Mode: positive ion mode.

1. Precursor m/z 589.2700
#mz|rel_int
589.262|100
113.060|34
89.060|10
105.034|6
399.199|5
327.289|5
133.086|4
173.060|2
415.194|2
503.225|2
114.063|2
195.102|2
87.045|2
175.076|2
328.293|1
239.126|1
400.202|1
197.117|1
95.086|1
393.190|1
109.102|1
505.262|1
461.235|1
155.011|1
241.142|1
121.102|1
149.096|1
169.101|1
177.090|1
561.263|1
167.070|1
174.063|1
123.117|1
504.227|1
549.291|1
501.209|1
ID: Small ions: 113.060 C6H9O2+, 89.060 C4H9O2+. Often a marker: 89.060 (polyethylene glycol unit); isomers are possible. It comes off at 14.0 min.

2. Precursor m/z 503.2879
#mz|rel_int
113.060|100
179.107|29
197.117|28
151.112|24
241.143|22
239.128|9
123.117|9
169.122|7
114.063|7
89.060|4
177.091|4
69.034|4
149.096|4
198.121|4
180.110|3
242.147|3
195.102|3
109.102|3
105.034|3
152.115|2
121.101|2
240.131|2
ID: Small ions: 123.117 C9H15+, 113.060 C6H9O2+. It comes off at 14.0 min.

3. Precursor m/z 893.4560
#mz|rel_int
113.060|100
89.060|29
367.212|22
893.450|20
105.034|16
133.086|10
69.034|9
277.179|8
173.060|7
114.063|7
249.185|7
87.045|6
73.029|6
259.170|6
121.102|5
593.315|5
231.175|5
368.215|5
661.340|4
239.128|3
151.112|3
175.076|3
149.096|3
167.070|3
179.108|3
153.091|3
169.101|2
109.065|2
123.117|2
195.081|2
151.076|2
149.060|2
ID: Small ions: 121.102 C9H13+, 113.060 C6H9O2+, 89.060 C4H9O2+, 87.045 C4H7O2+, 73.029 C3H5O2+, 69.034 C4H5O+. Often a marker: 89.060 (polyethylene glycol unit); isomers are possible. It comes off at 14.0 min.

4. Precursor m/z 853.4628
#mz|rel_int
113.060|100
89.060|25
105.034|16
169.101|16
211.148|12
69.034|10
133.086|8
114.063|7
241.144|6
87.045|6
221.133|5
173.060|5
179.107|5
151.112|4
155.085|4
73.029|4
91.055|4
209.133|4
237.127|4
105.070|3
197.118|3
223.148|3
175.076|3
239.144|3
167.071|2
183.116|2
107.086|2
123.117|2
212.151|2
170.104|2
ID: Small ions: 169.101 C13H13+, 113.060 C6H9O2+, 89.060 C4H9O2+, 87.045 C4H7O2+, 69.034 C4H5O+. Often a marker: 89.060 (polyethylene glycol unit); isomers are possible. It comes off at 14.0 min.

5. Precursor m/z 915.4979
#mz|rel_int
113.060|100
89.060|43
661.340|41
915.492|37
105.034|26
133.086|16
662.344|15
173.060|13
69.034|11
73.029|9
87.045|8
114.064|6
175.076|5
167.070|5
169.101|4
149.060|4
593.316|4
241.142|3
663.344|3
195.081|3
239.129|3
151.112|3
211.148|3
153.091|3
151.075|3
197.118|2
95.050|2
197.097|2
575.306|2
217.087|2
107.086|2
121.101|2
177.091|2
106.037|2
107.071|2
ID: Small ions: 113.060 C6H9O2+, 89.060 C4H9O2+, 87.045 C4H7O2+, 73.029 C3H5O2+, 69.034 C4H5O+. Often a marker: 89.060 (polyethylene glycol unit); isomers are possible. It comes off at 14.1 min.

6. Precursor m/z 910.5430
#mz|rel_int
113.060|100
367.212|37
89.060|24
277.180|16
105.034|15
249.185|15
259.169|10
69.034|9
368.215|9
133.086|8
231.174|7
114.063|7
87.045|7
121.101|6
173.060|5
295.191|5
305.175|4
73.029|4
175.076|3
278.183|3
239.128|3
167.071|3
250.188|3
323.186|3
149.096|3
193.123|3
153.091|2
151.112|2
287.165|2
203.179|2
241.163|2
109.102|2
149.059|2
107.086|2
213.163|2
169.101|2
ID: Small ions: 121.101 C9H13+, 113.060 C6H9O2+, 89.060 C4H9O2+, 87.045 C4H7O2+, 69.034 C4H5O+. Often a marker: 89.060 (polyethylene glycol unit); isomers are possible. It comes off at 14.1 min.

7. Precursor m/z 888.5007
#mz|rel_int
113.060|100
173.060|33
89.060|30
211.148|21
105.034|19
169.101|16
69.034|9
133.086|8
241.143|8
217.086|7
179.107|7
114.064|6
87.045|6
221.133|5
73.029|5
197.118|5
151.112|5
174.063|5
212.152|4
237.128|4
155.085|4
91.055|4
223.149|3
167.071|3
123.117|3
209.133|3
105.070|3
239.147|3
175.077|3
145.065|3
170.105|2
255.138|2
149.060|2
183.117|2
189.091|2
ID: Small ions: 169.101 C13H13+, 113.060 C6H9O2+, 89.060 C4H9O2+, 87.045 C4H7O2+, 73.029 C3H5O2+, 69.034 C4H5O+. Often a marker: 89.060 (polyethylene glycol unit); isomers are possible. It comes off at 14.1 min.

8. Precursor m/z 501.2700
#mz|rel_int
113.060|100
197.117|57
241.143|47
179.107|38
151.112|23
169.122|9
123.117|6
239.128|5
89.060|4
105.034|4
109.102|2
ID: Ranked ion formulas (unconfirmed): C25H41O10+ 0.86. If C25H41O10+: fragment formulas: 241.143 C13H21O4+, 239.128 C13H19O4+, 197.117 C11H17O3+, 179.107 C11H15O2+, 169.122 C10H17O2+, 151.112 C10H15O+, 123.117 C9H15+, 113.060 C6H9O2+. It comes off at 14.1 min.

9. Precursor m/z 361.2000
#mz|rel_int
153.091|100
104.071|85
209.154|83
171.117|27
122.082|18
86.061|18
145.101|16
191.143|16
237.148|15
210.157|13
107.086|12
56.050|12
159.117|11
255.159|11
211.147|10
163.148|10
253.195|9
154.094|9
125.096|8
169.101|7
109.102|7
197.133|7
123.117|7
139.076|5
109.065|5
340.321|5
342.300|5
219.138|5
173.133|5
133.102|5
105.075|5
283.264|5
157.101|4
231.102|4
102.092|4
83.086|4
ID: Small ions: 171.117 C13H15+, 169.101 C13H13+, 163.148 C12H19+, 159.117 C12H15+, 145.101 C11H13+, 123.117 C9H15+, 122.082 C4H12NO3+, 109.102 C8H13+, 107.086 C8H11+, 104.071 C4H10NO2+, 86.061 C4H8NO+, 56.050 C3H6N+. It comes off at 14.1 min.

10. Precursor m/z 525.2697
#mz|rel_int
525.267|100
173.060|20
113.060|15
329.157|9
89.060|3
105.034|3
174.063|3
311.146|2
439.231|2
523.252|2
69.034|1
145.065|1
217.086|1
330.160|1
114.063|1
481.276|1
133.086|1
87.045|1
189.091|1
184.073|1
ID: Small ions: 113.060 C6H9O2+, 89.060 C4H9O2+, 69.034 C4H5O+. Often a marker: 89.060 (polyethylene glycol unit); isomers are possible. It comes off at 14.1 min.

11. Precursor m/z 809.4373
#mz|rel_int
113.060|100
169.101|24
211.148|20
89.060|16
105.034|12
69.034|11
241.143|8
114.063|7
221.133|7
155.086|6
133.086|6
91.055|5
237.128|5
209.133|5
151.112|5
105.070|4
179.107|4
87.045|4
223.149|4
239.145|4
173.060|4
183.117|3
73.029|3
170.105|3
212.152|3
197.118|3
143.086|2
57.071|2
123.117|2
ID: Small ions: 169.101 C13H13+, 155.086 C12H11+, 113.060 C6H9O2+, 91.055 C7H7+, 89.060 C4H9O2+, 69.034 C4H5O+. Often a marker: 89.060 (polyethylene glycol unit); isomers are possible. It comes off at 14.1 min.

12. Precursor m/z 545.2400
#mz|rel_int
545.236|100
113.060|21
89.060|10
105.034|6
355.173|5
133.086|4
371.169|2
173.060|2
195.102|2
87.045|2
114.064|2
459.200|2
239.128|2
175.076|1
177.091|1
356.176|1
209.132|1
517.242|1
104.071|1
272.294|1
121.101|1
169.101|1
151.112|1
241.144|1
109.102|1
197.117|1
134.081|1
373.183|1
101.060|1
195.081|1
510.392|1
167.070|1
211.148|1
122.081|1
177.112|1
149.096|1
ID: Small ions: 113.060 C6H9O2+, 89.060 C4H9O2+, 87.045 C4H7O2+. Often a marker: 89.060 (polyethylene glycol unit); isomers are possible. It comes off at 14.1 min.

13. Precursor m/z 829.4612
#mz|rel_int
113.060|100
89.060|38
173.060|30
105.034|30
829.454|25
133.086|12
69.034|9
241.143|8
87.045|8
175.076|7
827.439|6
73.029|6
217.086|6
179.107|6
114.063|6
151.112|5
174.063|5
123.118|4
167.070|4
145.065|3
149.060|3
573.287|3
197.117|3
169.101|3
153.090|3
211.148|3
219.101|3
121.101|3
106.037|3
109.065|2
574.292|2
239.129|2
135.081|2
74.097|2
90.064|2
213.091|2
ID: Small ions: 113.060 C6H9O2+, 89.060 C4H9O2+, 87.045 C4H7O2+, 73.029 C3H5O2+, 69.034 C4H5O+. Often a marker: 89.060 (polyethylene glycol unit); isomers are possible. It comes off at 14.1 min.

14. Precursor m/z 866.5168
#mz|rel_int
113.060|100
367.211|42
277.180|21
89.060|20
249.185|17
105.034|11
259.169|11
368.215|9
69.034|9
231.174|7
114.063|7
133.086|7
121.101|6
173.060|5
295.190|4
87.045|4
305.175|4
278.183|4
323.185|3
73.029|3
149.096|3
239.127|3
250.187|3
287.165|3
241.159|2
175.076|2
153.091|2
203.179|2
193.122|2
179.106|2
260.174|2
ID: Small ions: 121.101 C9H13+, 113.060 C6H9O2+, 89.060 C4H9O2+, 69.034 C4H5O+. Often a marker: 89.060 (polyethylene glycol unit); isomers are possible. It comes off at 14.1 min.

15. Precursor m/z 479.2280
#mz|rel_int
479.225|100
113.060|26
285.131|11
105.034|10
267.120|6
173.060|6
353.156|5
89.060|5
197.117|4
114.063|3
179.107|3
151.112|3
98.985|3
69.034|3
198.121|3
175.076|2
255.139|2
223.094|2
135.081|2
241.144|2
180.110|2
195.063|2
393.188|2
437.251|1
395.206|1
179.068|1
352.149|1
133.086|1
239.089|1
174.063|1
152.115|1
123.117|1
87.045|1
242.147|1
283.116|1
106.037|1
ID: Small ions: 113.060 C6H9O2+, 89.060 C4H9O2+, 69.034 C4H5O+. Often a marker: 89.060 (polyethylene glycol unit); isomers are possible. It comes off at 14.1 min.

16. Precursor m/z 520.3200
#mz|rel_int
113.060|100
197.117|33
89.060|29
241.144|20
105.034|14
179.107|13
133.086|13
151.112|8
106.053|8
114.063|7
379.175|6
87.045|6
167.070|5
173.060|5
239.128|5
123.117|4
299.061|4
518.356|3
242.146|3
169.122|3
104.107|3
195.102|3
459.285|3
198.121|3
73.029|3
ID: Small ions: 113.060 C6H9O2+, 89.060 C4H9O2+, 87.045 C4H7O2+. Often a marker: 89.060 (polyethylene glycol unit); isomers are possible. It comes off at 14.1 min.

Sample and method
Organism: Theonella swinhoei
Acquired on: Q Exactive
Sample: strain: yellow chemotype
Dataset: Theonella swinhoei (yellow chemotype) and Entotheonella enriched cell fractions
